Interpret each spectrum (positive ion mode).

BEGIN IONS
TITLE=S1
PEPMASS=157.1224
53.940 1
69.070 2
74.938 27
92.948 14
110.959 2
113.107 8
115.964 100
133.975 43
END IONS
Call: Ion formula probably C9H17O2+. Another ion of the same compound would help confirm this. Some main peaks are unassigned, so the spectrum may be mixed. RT 681 s.

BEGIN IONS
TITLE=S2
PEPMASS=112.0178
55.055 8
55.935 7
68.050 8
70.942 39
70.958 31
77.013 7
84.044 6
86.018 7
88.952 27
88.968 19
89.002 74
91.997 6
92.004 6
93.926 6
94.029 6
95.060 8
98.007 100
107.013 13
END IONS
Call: Reads as inorganic or metal-containing ion. RT 682 s.

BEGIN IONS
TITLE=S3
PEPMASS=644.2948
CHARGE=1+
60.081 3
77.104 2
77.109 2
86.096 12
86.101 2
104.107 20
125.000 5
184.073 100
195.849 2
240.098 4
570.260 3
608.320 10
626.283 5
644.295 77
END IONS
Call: Fragments with one fitting formula: 104.107 C5H14NO+, 86.096 C5H12N+. Possible markers: 104.107 (choline). RT 683 s.

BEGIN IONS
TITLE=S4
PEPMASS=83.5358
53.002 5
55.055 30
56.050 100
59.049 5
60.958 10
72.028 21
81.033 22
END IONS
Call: Not annotated. RT 683 s.

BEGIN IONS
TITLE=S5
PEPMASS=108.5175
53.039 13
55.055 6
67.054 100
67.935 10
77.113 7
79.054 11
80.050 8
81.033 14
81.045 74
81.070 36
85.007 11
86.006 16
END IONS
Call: Unknown. RT 688 s.

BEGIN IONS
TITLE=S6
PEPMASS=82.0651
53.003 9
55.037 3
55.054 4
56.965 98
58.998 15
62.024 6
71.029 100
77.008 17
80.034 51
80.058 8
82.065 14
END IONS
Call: The ion is C5H8N+. Another ion of the same compound would help confirm this. Some main peaks are unassigned, so the spectrum may be mixed. RT 691 s.

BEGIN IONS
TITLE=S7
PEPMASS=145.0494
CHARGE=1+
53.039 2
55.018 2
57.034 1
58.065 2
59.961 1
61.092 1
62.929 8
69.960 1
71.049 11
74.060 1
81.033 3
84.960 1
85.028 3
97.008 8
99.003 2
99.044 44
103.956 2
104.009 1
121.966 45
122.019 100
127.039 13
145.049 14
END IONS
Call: The ion is C6H9O4+. Some main peaks are unassigned, so the spectrum may be mixed. RT 691 s.

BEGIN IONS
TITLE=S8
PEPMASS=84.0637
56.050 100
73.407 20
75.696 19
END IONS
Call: C4H7N2+; most likely C4H6N2 as [M+H]+. No structure assigned. The selected precursor is its M+1 isotope peak. RT 691 s.

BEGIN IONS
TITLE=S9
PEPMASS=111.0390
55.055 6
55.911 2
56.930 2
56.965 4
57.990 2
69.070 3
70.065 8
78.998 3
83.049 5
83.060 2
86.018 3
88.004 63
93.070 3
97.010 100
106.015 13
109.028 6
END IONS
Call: Unassigned. RT 692 s.

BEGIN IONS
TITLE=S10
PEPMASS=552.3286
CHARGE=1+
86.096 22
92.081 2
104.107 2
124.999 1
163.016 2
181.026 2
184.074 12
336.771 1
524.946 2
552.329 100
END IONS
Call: Tentatively the lipid PC 18:1;O (C26H50NO9P, [M+H]+). RT 693 s.
Peaks:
- 552.329: C26H51NO9P+ (precursor)
- 184.074: C5H15NO4P+
- 181.026: C5H10O5P+
- 163.016: C5H8O4P+
- 124.999: C2H6O4P+
- 104.107: C5H14NO+
- 86.096: C5H12N+

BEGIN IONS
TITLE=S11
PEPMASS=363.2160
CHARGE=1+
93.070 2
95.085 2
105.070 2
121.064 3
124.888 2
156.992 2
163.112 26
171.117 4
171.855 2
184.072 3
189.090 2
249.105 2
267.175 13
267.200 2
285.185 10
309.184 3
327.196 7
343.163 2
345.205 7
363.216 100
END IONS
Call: C21H31O5+; most likely C21H30O5 as [M+H]+. No structure assigned. RT 693 s.
Peaks:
- 363.216: C21H31O5+ (precursor)
- 345.205: C21H29O4+
- 327.196: C21H27O3+
- 309.184: C21H25O2+
- 285.185: C19H25O2+
- 267.175: C19H23O+
- 189.090: C12H13O2+
- 171.117: C13H15+
- 163.112: C11H15O+
- 121.064: C8H9O+
- 105.070: C8H9+
- 95.085: C7H11+
- 93.070: C7H9+
Candidates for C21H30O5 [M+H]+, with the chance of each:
- CC12CCC(=O)C=C1CCC1C2C(=O)CC2(C)C1CCC2(O)C(O)CO (16%)
- CC12CCC(=O)C=C1CCC1C2C(=O)CC2(C)C(C(O)CO)CCC12O (5%)
- CC(=O)C1C(O)C(O)C2C3CCC4=CC(=O)CCC4(C)C3C(O)CC12C (4%)
- CC(=O)C1(O)CCC2C3CC4OC45CC(=O)CCC5(C)C3C(O)CC21C (4%)
- none of these (71%)

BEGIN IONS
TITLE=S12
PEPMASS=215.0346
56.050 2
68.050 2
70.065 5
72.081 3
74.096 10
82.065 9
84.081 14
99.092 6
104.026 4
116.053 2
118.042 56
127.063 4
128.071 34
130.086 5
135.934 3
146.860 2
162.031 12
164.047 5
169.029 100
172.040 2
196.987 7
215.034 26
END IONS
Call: C6H13Cl2N2O2+; most likely C6H12Cl2N2O2 as [M+H]+. No structure assigned. RT 693 s.
Peaks:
- 215.034: C6H13Cl2N2O2+ (precursor)
- 169.029: C5H11Cl2N2+
- 164.047: C6H11ClNO2+
- 130.086: C6H12NO2+
- 118.042: C5H9ClN+
- 104.026: C4H7ClN+
- 99.092: C5H11N2+
- 84.081: C5H10N+
- 82.065: C5H8N+
- 74.096: C4H12N+
- 70.065: C4H8N+
Candidates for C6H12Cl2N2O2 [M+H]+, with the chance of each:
- 2,6-bis(chloroamino)hexanoic acid, O=C(O)C(CCCCNCl)NCl (33%)
- 2-amino-6-(dichloroamino)hexanoic acid, NC(CCCCN(Cl)Cl)C(=O)O (16%)
- none of these (51%)

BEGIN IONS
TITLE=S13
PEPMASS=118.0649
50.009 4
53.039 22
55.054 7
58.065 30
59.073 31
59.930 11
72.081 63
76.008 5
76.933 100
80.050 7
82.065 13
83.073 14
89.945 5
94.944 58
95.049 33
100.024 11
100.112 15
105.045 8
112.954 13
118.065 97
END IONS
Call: The ion is C8H8N+. RT 693 s.

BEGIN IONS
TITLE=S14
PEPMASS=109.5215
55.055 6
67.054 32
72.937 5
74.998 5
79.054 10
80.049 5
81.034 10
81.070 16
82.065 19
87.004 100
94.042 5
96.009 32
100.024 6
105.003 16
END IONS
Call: Unassigned. RT 695 s.

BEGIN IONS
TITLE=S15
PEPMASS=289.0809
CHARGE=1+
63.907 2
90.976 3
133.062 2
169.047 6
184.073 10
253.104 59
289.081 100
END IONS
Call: Ion formula probably C11H19ClNaO5+. RT 697 s.
Peaks:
- 289.081: C11H19ClNaO5+ (precursor)
- 253.104: C11H18NaO5+
- 169.047: C6H10NaO4+
- 133.062: C7H10NaO+

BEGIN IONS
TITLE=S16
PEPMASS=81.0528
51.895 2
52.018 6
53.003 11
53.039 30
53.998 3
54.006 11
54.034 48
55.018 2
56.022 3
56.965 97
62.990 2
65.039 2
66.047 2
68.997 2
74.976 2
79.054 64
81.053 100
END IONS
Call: Not annotated. RT 698 s.

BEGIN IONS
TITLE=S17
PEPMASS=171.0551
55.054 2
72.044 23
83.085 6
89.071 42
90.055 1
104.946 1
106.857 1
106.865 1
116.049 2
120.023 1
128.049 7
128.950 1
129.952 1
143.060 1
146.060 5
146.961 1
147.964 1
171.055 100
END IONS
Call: Ion formula probably C10H7N2O+. This spectrum alone may not be enough to confirm it. RT 699 s.

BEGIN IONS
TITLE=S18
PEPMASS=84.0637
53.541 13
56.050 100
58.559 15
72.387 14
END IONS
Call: C4H7N2+; most likely C4H6N2 as [M+H]+. No structure assigned. The selected precursor is its M+1 isotope peak. RT 699 s.

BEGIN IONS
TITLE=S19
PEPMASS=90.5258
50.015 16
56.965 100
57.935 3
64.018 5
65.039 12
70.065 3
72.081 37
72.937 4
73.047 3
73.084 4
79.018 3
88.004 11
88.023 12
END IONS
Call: No annotation. RT 702 s.

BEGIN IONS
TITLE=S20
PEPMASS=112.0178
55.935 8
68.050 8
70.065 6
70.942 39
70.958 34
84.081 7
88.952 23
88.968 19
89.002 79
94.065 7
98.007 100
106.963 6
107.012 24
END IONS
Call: Reads as inorganic or metal-containing ion. RT 703 s.

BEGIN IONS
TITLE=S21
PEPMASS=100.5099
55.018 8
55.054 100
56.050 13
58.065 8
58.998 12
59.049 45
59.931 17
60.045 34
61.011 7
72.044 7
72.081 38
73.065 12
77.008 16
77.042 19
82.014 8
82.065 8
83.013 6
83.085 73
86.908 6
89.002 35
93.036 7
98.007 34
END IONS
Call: Not annotated. RT 703 s.

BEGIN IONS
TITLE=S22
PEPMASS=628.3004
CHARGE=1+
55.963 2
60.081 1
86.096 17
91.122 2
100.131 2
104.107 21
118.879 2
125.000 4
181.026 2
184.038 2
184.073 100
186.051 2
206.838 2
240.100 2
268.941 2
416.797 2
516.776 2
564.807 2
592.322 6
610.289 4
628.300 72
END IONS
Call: Fragments with one fitting formula: 104.107 C5H14NO+, 86.096 C5H12N+. Possible markers: 104.107 (choline). RT 705 s.

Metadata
Source: Homo sapiens
This injection: material: serum; method: LC-MS/MS positive, data-dependent MS2 setting IE1
Title: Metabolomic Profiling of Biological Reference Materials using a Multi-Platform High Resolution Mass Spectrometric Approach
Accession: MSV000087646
